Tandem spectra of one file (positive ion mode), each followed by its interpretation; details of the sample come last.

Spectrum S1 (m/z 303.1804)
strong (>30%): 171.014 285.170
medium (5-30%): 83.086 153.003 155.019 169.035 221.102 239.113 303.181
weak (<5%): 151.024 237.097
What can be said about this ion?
Precursor loses H2O to 285.170. Fragments with one fitting formula: 83.086 C6H11+. Eluted at 591 s.

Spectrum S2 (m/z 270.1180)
strong (>30%): 103.039 [C4H7O3+]
medium (5-30%): 135.117 214.123
weak (<5%): 159.117
Best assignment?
Best ion formula, uncertain: C9H20NO8+. Eluted at 608 s.
Ranked candidates for C9H16O8 [M+NH4]+: 42% acetyloxymethoxymethoxymethoxymethoxymethyl acetate, CC(=O)OCOCOCOCOCOC(C)=O | 58% not listed

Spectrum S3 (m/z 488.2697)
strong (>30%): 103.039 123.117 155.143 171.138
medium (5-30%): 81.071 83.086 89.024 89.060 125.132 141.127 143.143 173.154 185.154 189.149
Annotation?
Candidate ion formulas, none certain: C20H42NO12+ 0.82. If right, neutral C20H38O12, [M+NH4]+. If C20H42NO12+: fragments: 189.149 C10H21O3+, 185.154 C11H21O2+, 173.154 C10H21O2+, 171.138 C10H19O2+, 155.143 C10H19O+, 143.143 C9H19O+, 141.127 C9H17O+, 125.132 C9H17+, 123.117 C9H15+, 103.039 C4H7O3+, 89.060 C4H9O2+, 89.024 C3H5O3+, 83.086 C6H11+, 81.071 C6H9+. Eluted at 620 s.

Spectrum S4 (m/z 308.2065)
strong (>30%): 171.138 [C10H19O2+]
medium (5-30%): 81.070 [C6H9+] 83.086 [C6H11+] 85.065 [C5H9O+] 89.060 [C4H9O2+] 98.985 99.081 [C6H11O+] 123.117 [C9H15+] 125.133 [C9H17+] 141.127 [C9H17O+] 151.096 [C6H15O4+] 155.143 [C10H19O+]
weak (<5%): 85.102 159.065
Identity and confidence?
Ion C14H30NO6+, likely [M+NH4]+ of C14H26O6; structure open. Eluted at 609 s.

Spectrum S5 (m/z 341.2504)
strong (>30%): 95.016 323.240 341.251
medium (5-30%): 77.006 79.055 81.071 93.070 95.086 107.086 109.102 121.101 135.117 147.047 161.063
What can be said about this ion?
Precursor loses H2O to 323.240. Candidate ion formulas, none certain: C20H37O2S+ 0.59. If C20H37O2S+: main product ions: 323.240 C20H35OS+, 161.063 C7H13O2S+, 147.047 C6H11O2S+, 135.117 C10H15+, 121.101 C9H13+, 109.102 C8H13+, 107.086 C8H11+, 95.086 C7H11+, 95.016 C2H7O2S+, 93.070 C7H9+, 81.071 C6H9+, 79.055 C6H7+, 77.006 C2H5OS+. Eluted at 598 s.

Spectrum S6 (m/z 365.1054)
strong (>30%): 275.074 [C9H16NaO8+] 335.095 [C11H20NaO10+] 365.105 [C12H22NaO11+ (precursor)]
medium (5-30%): 103.039 [C4H7O3+] 215.053 [C7H12NaO6+] 245.064 [C8H14NaO7+] 305.084 [C10H18NaO9+]
weak (<5%): 116.929 146.149 185.042 [C6H10NaO5+] 260.809 305.052 313.199 347.182
Best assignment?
Likely Melibiose, OCC1OC(OCC2OC(O)C(O)C(O)C2O)C(O)C(O)C1O or a close isomer (C12H22O11, [M+Na]+). Eluted at 369 s.
Ranked candidates for C12H22O11 [M+Na]+: 16% Melibiose, OCC1OC(OCC2OC(O)C(O)C(O)C2O)C(O)C(O)C1O | 9% CC(=O)OCOCOCOCOCOCOCOCOC(C)=O | 75% not listed

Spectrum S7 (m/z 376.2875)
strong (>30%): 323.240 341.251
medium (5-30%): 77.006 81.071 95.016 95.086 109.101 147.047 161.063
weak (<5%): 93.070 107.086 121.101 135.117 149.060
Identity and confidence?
Precursor loses H2O + NH3 to 341.251. Candidate ion formulas, none certain: C20H42NO3S+ 0.59. If right, neutral C20H41NO3S, [M+H]+. If C20H42NO3S+: peaks explained: 341.251 C20H37O2S+, 323.240 C20H35OS+, 161.063 C7H13O2S+, 147.047 C6H11O2S+, 135.117 C10H15+, 121.101 C9H13+, 109.101 C8H13+, 107.086 C8H11+, 95.086 C7H11+, 95.016 C2H7O2S+, 93.070 C7H9+, 81.071 C6H9+, 77.006 C2H5OS+. Eluted at 595 s.

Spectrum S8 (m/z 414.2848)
strong (>30%): 207.102 [C12H15O3+] 313.164 [C16H25O6+] 414.284 [C22H40NO6+ (precursor)]
medium (5-30%): 80.948 87.045 [C4H7O2+] 96.970 109.114 121.065 [C8H9O+] 177.128 [C12H17O+] 178.044 210.004 232.099 263.164 330.841
Which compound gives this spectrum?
Ion C22H40NO6+, likely [M+NH4]+ of C22H36O6; structure open. Eluted at 526 s.
Ranked candidates for C22H36O6 [M+NH4]+: 19% CCOCCOCCOCCOC(=O)CCc1cc(C)c(O)c(C(C)(C)C)c1 (in silico) | 81% not listed

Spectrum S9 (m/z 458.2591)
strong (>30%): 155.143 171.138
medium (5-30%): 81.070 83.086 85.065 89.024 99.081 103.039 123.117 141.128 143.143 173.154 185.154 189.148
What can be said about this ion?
Candidate ion formulas, none certain: C19H40NO11+ 0.90. If right, neutral C19H36O11, [M+NH4]+. If C19H40NO11+: assigned ions: 189.148 C10H21O3+, 185.154 C11H21O2+, 173.154 C10H21O2+, 171.138 C10H19O2+, 155.143 C10H19O+, 143.143 C9H19O+, 141.128 C9H17O+, 123.117 C9H15+, 103.039 C4H7O3+, 99.081 C6H11O+, 89.024 C3H5O3+, 85.065 C5H9O+, 83.086 C6H11+, 81.070 C6H9+. Eluted at 619 s.

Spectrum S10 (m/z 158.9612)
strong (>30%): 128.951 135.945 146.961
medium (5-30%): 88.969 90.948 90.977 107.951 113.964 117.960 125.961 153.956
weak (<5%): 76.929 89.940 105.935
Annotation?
Likely inorganic or metal-containing ion. Eluted at 446 s.

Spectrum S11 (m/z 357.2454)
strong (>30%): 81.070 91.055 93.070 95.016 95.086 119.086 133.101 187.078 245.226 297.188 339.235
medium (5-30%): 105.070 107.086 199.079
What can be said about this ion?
Precursor loses H2O to 339.235. Candidate ion formulas, none certain: C20H37O3S+ 0.59. If C20H37O3S+: fragment formulas: 297.188 C17H29O2S+, 245.226 C18H29+, 199.079 C10H15O2S+, 187.078 C9H15O2S+, 133.101 C10H13+, 119.086 C9H11+, 107.086 C8H11+, 105.070 C8H9+, 95.086 C7H11+, 95.016 C2H7O2S+, 93.070 C7H9+, 91.055 C7H7+, 81.070 C6H9+. Eluted at 577 s.

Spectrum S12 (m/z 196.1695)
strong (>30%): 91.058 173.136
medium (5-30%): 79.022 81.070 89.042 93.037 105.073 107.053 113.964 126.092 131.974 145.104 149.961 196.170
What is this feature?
Best ion formula, uncertain: C12H22NO+. Some main peaks are unassigned, so the spectrum may be mixed. Eluted at 602 s.

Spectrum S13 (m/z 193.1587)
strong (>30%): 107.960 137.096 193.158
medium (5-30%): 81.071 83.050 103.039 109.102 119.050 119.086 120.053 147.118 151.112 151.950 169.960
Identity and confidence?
Ion formula C13H21O+; adduct and structure open. Eluted at 596 s.

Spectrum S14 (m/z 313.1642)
strong (>30%): 87.045 [C4H7O2+] 121.065 [C8H9O+] 207.102 [C12H15O3+]
medium (5-30%): 84.960 192.911 210.921 220.905 248.901 266.911
weak (<5%): 89.060 174.901 230.891 238.917
Identity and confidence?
Ion C16H25O6+, likely [M+H]+ of C16H24O6; structure open. Eluted at 527 s.
Ranked candidates for C16H24O6 [M+H]+: 16% COc1ccc(CCC(=O)OCCOCCOCCO)cc1 (in silico) | 84% not listed

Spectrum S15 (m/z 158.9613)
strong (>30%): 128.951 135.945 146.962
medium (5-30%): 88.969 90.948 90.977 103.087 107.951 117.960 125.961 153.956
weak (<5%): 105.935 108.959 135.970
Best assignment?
Likely inorganic or metal-containing ion. Eluted at 559 s.

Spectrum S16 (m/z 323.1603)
strong (>30%): 222.113 [C12H16NO3+]
medium (5-30%): 166.050 [C8H8NO3+] 194.118 [C11H16NO2+] 223.097 [C12H15O4+] 264.123 [C14H18NO4+]
Best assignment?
Best ion formula, uncertain: C16H23N2O5+. Eluted at 375 s.

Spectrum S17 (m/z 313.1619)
strong (>30%): 313.162 [C14H26NaO6+ (precursor)]
medium (5-30%): 253.141 [C12H22NaO4+] 283.152 [C13H24NaO5+]
weak (<5%): 81.070 [C6H9+] 85.065 [C5H9O+] 95.086 [C7H11+] 123.117 [C9H15+] 141.127 [C9H17O+] 171.138 [C10H19O2+] 248.900 268.263 277.216 295.228
Identity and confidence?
Ion C14H26NaO6+, likely [M+Na]+ of C14H26O6; structure open. This ion alone may not settle the call. Eluted at 597 s.

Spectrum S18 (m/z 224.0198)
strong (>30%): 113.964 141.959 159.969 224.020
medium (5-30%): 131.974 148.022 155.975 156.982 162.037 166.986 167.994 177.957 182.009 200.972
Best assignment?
Ion C10H10NOS2+, likely [M+H]+ of C10H9NOS2; structure open. Some main peaks are unassigned, so the spectrum may be mixed. Eluted at 508 s.

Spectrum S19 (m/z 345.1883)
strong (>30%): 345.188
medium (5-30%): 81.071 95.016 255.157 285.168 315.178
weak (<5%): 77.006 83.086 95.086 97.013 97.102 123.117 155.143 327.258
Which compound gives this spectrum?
Precursor loses CH2O to 315.178, C2H4O2 to 285.168. Fragments with one fitting formula: 155.143 C10H19O+, 123.117 C9H15+, 97.102 C7H13+, 95.086 C7H11+, 83.086 C6H11+, 81.071 C6H9+. Eluted at 574 s.

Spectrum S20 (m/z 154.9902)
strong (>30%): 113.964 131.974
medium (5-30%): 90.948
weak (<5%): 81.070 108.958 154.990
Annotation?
Likely iron adduct ion: FeC4H7N2O+. Eluted at 568 s.

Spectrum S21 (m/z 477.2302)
strong (>30%): 477.231 [C20H38NaO11+ (precursor)]
medium (5-30%): 185.154 [C11H21O2+] 215.053 [C7H12NaO6+] 245.063 [C8H14NaO7+] 327.178 [C15H28NaO6+] 357.188 [C16H30NaO7+] 387.199 [C17H32NaO8+] 417.209 [C18H34NaO9+] 447.220 [C19H36NaO10+]
weak (<5%): 83.086 [C6H11+] 103.039 [C4H7O3+] 133.086 [C6H13O3+] 155.143 [C10H19O+] 275.074 [C9H16NaO8+]
Annotation?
Best ion formula, uncertain: C20H38NaO11+. Eluted at 625 s.

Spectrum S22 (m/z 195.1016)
strong (>30%): 139.039 [C7H7O3+] 195.102 [C11H15O3+ (precursor)]
medium (5-30%): 89.060 109.959 111.044 [C6H7O2+]
weak (<5%): 84.960 107.086 [C8H11+] 113.964 135.117 137.096 [C9H13O+] 138.066 141.958 151.075 [C9H11O2+] 159.969
Which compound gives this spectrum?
Ion C11H15O3+, likely [M+H]+ of C11H14O3; structure open. Eluted at 495 s.
Ranked candidates for C11H14O3 [M+H]+: 8% 2-hydroxy-6-pentylcyclohexa-2,5-diene-1,4-dione, CCCCCC1=CC(=O)C=C(O)C1=O | 6% 2-butoxy-5-methylcyclohexa-2,5-diene-1,4-dione, CCCCOC1=CC(=O)C(C)=CC1=O | 4% 2-ISOPRENYL-3-HYDROXY-5-METHYL-a-PYRONE, CC(C)=CCc1c(O)cc(C)oc1=O | 82% not listed

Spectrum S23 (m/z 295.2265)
strong (>30%): 85.029 [C4H5O2+] 101.024 [C4H5O3+] 175.112 221.117
medium (5-30%): 83.086 [C6H11+] 95.050 [C6H7O+] 99.045 [C5H7O2+] 133.101 [C10H13+] 139.112 [C9H15O+] 161.096 [C11H13O+] 165.055 193.122 [C12H17O2+] 203.106 239.127
Best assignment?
Ion formula C18H31O3+; adduct and structure open. A better scan would help confirm this. Eluted at 575 s.

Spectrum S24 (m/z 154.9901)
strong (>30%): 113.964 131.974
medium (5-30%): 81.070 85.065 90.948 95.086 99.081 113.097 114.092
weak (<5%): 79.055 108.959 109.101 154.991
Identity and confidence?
Likely iron adduct ion: FeC4H7N2O+. Eluted at 615 s.

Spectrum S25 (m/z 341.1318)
strong (>30%): 323.121 [C19H19N2OS+]
medium (5-30%): 163.032 [C8H7N2S+] 164.040 [C8H8N2S+•] 165.048 [C8H9N2S+] 341.132 [C19H21N2O2S+ (precursor)]
Annotation?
Best ion formula, uncertain: C19H21N2O2S+. Eluted at 319 s.

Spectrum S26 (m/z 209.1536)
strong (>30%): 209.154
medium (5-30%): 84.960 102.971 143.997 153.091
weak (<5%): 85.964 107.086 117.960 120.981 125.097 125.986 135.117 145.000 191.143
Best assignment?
Ion formula C13H21O2+; adduct and structure open. A better scan would help confirm this. Eluted at 428 s.

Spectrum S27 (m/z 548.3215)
strong (>30%): 87.045 [C4H7O2+] 121.065 [C8H9O+ from *Cc1ccc(O)c(C)c1] 177.127 [C12H17O+ from *Cc1cc(C)c(O)c(C(C)(C)C)c1] 207.102 [C12H15O3+ from *CCOC(=O)CCc1ccc(O)c(C)c1] 263.164 [C16H23O3+ from *CCOC(=O)CCc1cc(C)c(O)c(C(C)(C)C)c1]
medium (5-30%): 163.075 [C10H11O2+ from *C(=O)CCc1ccc(O)c(C)c1] 171.138 [C10H19O2+] 219.138 [C14H19O2+ from *C(=O)CCc1cc(C)c(O)c(C(C)(C)C)c1]
Best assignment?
Likely Cc1cc(CCC(=O)OCCOCCOCCOC(=O)CCc2cc(C)c(O)c(C(C)(C)C)c2)ccc1O (C30H42O8, [M+NH4]+). Likely class: Benzene and substituted derivatives. Eluted at 608 s.
Ranked candidates for C30H42O8 [M+NH4]+: 72% Cc1cc(CCC(=O)OCCOCCOCCOC(=O)CCc2cc(C)c(O)c(C(C)(C)C)c2)ccc1O | 28% not listed

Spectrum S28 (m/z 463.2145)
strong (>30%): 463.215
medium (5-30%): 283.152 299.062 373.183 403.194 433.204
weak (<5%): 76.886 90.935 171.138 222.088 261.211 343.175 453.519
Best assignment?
Precursor loses CH2O to 433.204, C2H4O2 to 403.194, C6H12O6 to 283.152. Eluted at 616 s.

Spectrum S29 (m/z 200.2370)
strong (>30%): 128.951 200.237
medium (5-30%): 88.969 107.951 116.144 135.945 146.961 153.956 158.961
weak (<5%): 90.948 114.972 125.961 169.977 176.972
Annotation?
Best ion formula, uncertain: C13H30N+. This spectrum alone may not be enough to confirm it. Some main peaks are unassigned, so the spectrum may be mixed. Eluted at 447 s.

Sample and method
Mass spectrometer: Q Exactive
Run type: blank
Study: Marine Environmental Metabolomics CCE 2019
